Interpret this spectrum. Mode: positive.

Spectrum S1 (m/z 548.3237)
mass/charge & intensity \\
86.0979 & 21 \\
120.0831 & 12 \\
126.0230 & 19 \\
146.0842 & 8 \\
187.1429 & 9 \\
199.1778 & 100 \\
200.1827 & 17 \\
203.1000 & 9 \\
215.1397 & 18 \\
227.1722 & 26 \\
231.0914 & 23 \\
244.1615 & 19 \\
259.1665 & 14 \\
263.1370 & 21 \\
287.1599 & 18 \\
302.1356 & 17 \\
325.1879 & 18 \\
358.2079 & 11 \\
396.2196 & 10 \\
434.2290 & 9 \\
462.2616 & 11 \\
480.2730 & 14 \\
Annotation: Best ion formula, uncertain: C27H50NO8S+. This spectrum alone may not be enough to confirm it. Retention 239 s.

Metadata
Organism or sample type: Mus musculus
Mass spectrometer: maXis
Study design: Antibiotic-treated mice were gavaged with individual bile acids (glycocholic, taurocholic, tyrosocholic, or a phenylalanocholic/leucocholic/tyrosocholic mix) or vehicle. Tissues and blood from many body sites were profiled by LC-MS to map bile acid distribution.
This injection: health: healthy; background: antibiotic treated (ampicillin, vancomycin, neomycin, metronidazole); material: ileum; treatment: gavage of Taurocholic acid; extract: methanol-water (7:3); method: C18 reverse phase, ESI positive, maXis Impact HD
Dataset: Antibiotic Mice All Tissue
Keywords: Antibiotics, Bile Acids, Mice tissue
Repository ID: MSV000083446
